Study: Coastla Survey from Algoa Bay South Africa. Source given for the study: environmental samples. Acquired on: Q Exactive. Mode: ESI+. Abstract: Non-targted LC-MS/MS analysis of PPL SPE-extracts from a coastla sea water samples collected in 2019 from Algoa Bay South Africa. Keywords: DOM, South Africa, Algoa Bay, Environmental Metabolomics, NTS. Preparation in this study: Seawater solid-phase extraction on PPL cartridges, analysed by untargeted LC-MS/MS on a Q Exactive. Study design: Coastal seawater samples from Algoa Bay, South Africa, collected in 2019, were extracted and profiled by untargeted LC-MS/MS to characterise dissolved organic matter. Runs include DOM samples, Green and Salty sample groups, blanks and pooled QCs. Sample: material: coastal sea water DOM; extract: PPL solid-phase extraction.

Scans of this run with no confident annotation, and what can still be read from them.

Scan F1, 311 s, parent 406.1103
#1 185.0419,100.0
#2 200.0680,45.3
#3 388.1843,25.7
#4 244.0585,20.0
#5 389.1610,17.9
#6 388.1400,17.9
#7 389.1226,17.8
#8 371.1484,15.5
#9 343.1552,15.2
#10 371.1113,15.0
Mass differences fit C6H10O5 to 244.0585. No confident formula. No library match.

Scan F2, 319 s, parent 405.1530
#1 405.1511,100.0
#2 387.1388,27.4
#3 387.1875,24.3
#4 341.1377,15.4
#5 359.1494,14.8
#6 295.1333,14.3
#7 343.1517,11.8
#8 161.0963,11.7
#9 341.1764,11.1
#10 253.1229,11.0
Mass differences fit CH2O2 to 359.1494, CH2O2 + H2O to 341.1377. No confident formula. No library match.

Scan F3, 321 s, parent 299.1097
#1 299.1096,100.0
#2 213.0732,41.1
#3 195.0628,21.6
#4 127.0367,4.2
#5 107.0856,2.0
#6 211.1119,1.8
Tentatively 3R-[3R-(3R-Hydroxybutyryloxy)-butyryloxy)buteric acid, CC(O)CC(=O)OC(C)CC(=O)OC(C)CC(=O)O (C12H20O7, [M+Na]+).
Chance of each structure for C12H20O7 [M+Na]+: 3R-[3R-(3R-Hydroxybutyryloxy)-butyryloxy)buteric acid, CC(O)CC(=O)OC(C)CC(=O)OC(C)CC(=O)O (68%); other (32%)
Peaks: 299.1096 C12H20NaO7+ precursor; 213.0732 C8H14NaO5+; 195.0628 C8H12NaO4+; 127.0367 C4H8NaO3+; 107.0856 C8H11+

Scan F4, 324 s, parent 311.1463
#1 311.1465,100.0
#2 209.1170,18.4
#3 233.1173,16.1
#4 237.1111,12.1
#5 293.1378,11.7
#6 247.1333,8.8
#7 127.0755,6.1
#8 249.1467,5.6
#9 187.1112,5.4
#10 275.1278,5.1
Mass differences fit H2O to 293.1378. Small ions: 127.0755 C7H11O2+. Formula candidates: C14H24NaO6+ 0.26. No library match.

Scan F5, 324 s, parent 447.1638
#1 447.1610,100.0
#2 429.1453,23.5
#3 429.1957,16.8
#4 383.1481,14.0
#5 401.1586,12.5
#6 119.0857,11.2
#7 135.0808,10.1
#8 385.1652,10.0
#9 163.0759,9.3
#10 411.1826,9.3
Mass differences fit CH2O2 to 401.1586, CH2O2 + H2O to 383.1481. Small ions: 135.0808 C9H11O+, 119.0857 C9H11+. No confident formula. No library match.

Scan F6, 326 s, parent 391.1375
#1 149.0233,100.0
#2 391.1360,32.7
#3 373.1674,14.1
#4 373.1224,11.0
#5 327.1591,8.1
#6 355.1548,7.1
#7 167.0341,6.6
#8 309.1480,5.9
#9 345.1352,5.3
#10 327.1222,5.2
Formula candidates: C20H23O8+ 0.82. If right, neutral C20H22O8, [M+H]+. Under C20H23O8+: peaks explained: 345.1352 C19H21O6+, 327.1222 C19H19O5+, 167.0341 C8H7O4+, 149.0233 C8H5O3+. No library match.

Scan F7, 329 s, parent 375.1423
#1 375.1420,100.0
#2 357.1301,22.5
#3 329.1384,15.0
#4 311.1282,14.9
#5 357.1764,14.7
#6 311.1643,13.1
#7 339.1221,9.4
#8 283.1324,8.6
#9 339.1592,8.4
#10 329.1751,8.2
Mass differences fit 2 H2O to 339.1221, CH2O2 to 329.1384, CH2O2 + H2O to 311.1282. No confident formula. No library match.

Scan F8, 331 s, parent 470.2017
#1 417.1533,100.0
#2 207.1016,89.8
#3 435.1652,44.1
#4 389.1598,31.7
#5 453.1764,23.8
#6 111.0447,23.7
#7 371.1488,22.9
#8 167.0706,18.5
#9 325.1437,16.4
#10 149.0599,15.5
Likely formula C22H28O10 ([M+NH4]+, ion C22H32NO10+).
Peaks: 453.1764 C22H29O10+; 435.1652 C22H27O9+; 389.1598 C21H25O7+; 371.1488 C21H23O6+; 325.1437 C20H21O4+; 207.1016 C12H15O3+; 167.0706 C9H11O3+; 149.0599 C9H9O2+; 111.0447 C6H7O2+

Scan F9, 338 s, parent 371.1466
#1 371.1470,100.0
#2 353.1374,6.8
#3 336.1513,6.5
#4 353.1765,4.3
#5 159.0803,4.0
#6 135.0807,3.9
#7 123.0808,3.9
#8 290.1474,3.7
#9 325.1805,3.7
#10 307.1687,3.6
Tentative composition C19H24NaO6+.
Peaks: 371.1470 C19H24NaO6+ precursor; 353.1374 C19H22NaO5+; 159.0803 C11H11O+; 135.0807 C9H11O+; 123.0808 C8H11O+

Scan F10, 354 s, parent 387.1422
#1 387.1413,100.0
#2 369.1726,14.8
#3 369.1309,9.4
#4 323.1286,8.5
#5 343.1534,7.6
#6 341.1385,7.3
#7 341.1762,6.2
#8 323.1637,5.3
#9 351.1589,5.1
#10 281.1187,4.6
Mass differences fit CO2 to 343.1534, CH2O2 to 341.1385, CH2O2 + H2O to 323.1286. No confident formula. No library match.

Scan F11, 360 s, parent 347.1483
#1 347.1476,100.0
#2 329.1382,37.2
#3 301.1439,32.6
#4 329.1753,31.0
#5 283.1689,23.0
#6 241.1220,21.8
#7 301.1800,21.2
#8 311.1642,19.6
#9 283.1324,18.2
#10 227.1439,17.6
Mass differences fit H2O to 329.1382, CH2O2 to 301.1439, CH2O2 + H2O to 283.1324. No confident formula. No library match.

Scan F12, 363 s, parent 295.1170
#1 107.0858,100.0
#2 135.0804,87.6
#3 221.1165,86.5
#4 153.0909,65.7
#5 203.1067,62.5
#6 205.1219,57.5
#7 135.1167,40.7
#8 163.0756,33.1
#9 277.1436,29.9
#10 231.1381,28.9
Likely formula C15H18O6 ([M+H]+, ion C15H19O6+).
Peaks: 205.1219 C13H17O2+; 203.1067 C13H15O2+; 163.0756 C10H11O2+; 153.0909 C9H13O2+; 135.1167 C10H15+; 135.0804 C9H11O+; 107.0858 C8H11+

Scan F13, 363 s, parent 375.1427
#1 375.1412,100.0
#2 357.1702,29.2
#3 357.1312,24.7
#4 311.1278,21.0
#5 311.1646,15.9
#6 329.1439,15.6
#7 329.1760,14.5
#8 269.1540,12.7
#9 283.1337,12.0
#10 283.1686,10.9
Mass differences fit CH2O2 + H2O to 311.1278. No confident formula. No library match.

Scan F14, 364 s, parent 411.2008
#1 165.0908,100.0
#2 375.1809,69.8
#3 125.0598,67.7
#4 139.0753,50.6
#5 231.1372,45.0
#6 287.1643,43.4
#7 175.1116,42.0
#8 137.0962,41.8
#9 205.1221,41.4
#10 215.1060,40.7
Likely formula C21H30O8 ([M+H]+, ion C21H31O8+).
Peaks: 375.1809 C21H27O6+; 287.1643 C18H23O3+; 205.1221 C13H17O2+; 175.1116 C12H15O+; 165.0908 C10H13O2+; 139.0753 C8H11O2+; 137.0962 C9H13O+; 125.0598 C7H9O2+

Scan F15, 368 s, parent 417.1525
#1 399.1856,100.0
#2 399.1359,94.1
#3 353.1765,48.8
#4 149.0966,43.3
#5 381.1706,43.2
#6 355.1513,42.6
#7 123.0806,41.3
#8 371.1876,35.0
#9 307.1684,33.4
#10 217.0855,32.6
Small ions: 149.0966 C10H13O+, 123.0806 C8H11O+. No confident formula. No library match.

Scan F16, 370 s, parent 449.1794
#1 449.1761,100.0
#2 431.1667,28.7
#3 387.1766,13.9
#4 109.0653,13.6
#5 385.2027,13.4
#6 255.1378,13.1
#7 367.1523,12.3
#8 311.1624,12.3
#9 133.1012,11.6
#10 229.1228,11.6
Small ions: 133.1012 C10H13+, 109.0653 C7H9O+. No confident formula. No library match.

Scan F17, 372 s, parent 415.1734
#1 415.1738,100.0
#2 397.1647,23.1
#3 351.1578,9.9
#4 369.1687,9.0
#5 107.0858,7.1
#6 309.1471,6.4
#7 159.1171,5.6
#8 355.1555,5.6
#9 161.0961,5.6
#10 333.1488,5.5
Tentative composition C23H27O7+. This ion alone may not settle the call.
Peaks: 415.1738 C23H27O7+ precursor; 397.1647 C23H25O6+; 355.1555 C21H23O5+; 333.1488 C22H21O3+; 161.0961 C11H13O+; 159.1171 C12H15+; 107.0858 C8H11+

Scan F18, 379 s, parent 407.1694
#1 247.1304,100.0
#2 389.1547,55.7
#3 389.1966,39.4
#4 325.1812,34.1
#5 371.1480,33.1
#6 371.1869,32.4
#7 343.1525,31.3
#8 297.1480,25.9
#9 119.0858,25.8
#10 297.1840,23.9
Tentative composition C21H27O8+.
Peaks: 297.1480 C19H21O3+; 119.0858 C9H11+

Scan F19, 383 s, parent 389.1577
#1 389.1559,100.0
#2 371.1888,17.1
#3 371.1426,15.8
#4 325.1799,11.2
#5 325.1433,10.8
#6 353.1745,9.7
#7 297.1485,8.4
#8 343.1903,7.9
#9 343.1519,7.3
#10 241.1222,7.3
Mass differences fit CH2O2 + H2O to 325.1433. No confident formula. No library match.

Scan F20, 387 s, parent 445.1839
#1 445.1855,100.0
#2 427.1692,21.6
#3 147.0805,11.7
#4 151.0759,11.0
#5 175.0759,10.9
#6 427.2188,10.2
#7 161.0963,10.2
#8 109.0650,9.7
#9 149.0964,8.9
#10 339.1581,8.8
Likely formula C24H28O8 ([M+H]+, ion C24H29O8+). A better scan would help confirm this.
Peaks: 445.1855 C24H29O8+ precursor; 175.0759 C11H11O2+; 161.0963 C11H13O+; 151.0759 C9H11O2+; 149.0964 C10H13O+; 147.0805 C10H11O+; 109.0650 C7H9O+

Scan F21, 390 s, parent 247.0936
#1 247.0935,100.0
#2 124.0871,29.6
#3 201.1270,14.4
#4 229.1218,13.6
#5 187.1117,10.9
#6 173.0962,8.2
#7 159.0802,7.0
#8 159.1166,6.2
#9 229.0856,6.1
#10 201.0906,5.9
Likely formula C12H16O4 ([M+Na]+, ion C12H16NaO4+).
Peaks: 247.0935 C12H16NaO4+ precursor; 173.0962 C12H13O+; 159.0802 C11H11O+

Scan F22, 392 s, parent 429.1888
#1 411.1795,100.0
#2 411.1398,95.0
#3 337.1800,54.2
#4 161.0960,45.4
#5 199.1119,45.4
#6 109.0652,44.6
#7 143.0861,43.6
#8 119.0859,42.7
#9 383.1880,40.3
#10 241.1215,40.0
Tentative composition C24H29O7+. A better scan would help confirm this.
Peaks: 411.1795 C24H27O6+; 383.1880 C23H27O5+; 337.1800 C22H25O3+; 199.1119 C14H15O+; 161.0960 C11H13O+; 143.0861 C11H11+; 119.0859 C9H11+; 109.0652 C7H9O+

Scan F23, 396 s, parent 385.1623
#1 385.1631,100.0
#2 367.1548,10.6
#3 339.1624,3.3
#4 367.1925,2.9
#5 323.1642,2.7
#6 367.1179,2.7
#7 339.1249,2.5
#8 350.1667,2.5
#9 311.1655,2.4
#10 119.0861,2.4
Small ions: 119.0861 C9H11+. No confident formula. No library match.

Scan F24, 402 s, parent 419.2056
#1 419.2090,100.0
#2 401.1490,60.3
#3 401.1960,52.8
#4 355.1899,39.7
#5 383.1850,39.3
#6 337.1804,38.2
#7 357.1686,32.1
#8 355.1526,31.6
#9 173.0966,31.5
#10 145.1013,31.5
Ion formula C23H31O7+; adduct and structure open.
Chance of each structure for C23H30O7 [M+H]+: CC12CCC(O)CC1CC1OC13C2C(O)C(=O)C1(C)C(C2=CC(=O)OC2)CCC13O (14%); other (86%)
Peaks: 419.2090 C23H31O7+ precursor; 401.1960 C23H29O6+; 383.1850 C23H27O5+; 355.1899 C22H27O4+; 337.1804 C22H25O3+; 173.0966 C12H13O+; 145.1013 C11H13+

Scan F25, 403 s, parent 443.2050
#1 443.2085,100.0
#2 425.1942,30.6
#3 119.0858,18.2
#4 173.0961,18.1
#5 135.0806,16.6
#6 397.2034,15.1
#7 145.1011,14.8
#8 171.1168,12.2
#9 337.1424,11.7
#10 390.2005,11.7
Tentative composition C25H31O7+.
Peaks: 443.2085 C25H31O7+ precursor; 397.2034 C24H29O5+; 173.0961 C12H13O+; 171.1168 C13H15+; 145.1011 C11H13+; 135.0806 C9H11O+; 119.0858 C9H11+

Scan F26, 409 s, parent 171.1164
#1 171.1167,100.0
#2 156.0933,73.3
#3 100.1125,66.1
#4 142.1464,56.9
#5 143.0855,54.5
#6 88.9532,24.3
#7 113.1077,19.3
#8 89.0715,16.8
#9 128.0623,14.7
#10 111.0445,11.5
Ion formula C13H15+; adduct and structure open. This ion alone may not settle the call.

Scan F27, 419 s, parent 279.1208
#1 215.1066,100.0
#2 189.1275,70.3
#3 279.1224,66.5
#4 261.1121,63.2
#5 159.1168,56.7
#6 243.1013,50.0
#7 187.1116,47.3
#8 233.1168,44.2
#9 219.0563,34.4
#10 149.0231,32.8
Tentative composition C15H19O5+. A better scan would help confirm this.
Peaks: 279.1224 C15H19O5+ precursor; 261.1121 C15H17O4+; 243.1013 C15H15O3+; 233.1168 C14H17O3+; 215.1066 C14H15O2+; 189.1275 C13H17O+; 187.1116 C13H15O+; 159.1168 C12H15+; 149.0231 C8H5O3+

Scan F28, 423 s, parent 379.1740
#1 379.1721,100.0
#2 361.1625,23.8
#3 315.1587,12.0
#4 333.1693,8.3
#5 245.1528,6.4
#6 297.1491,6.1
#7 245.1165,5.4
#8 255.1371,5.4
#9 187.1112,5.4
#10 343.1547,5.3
Mass differences fit 2 H2O to 343.1547, CH2O2 to 333.1693, CH2O2 + H2O to 315.1587. No confident formula. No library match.

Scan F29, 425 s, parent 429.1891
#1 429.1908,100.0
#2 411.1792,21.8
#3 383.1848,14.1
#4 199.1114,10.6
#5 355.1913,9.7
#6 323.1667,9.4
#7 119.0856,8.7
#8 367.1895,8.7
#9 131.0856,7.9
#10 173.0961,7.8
Tentative composition C24H29O7+.
Peaks: 429.1908 C24H29O7+ precursor; 383.1848 C23H27O5+; 355.1913 C22H27O4+; 199.1114 C14H15O+; 173.0961 C12H13O+; 131.0856 C10H11+; 119.0856 C9H11+

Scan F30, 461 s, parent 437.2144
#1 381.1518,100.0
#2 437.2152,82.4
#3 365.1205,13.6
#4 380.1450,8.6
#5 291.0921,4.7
Tentative composition C21H34NaO8+. This ion alone may not settle the call.
Peaks: 437.2152 C21H34NaO8+ precursor; 381.1518 C17H26NaO8+; 365.1205 C16H22NaO8+

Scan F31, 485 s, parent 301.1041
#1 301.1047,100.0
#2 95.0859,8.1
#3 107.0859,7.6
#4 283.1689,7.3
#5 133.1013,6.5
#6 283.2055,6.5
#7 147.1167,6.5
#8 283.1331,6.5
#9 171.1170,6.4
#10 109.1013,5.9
Tentative composition C15H18NaO5+.
Peaks: 301.1047 C15H18NaO5+ precursor; 171.1170 C13H15+; 147.1167 C11H15+; 133.1013 C10H13+; 109.1013 C8H13+; 107.0859 C8H11+; 95.0859 C7H11+

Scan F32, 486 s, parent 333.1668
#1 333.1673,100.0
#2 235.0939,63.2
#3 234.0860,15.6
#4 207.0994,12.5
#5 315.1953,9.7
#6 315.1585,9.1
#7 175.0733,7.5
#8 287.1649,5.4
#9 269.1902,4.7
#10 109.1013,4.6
Mass differences fit H2O to 315.1585. Small ions: 109.1013 C8H13+. Formula candidates: C17H26NaO5+ 0.08. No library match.

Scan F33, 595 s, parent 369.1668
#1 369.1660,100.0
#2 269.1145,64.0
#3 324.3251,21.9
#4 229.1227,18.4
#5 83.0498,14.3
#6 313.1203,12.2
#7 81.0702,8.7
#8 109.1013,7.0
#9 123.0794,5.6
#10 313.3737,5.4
Small ions: 109.1013 C8H13+, 83.0498 C5H7O+, 81.0702 C6H9+. No confident formula. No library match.

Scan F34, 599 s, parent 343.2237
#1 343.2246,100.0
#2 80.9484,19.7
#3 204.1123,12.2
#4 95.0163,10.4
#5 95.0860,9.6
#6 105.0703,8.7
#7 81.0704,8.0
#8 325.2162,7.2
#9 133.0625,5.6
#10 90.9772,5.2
Likely formula C20H32O3 ([M+Na]+, ion C20H32NaO3+).
Peaks: 343.2246 C20H32NaO3+ precursor; 325.2162 C20H30NaO2+; 133.0625 C7H10NaO+; 105.0703 C8H9+; 95.0860 C7H11+; 81.0704 C6H9+
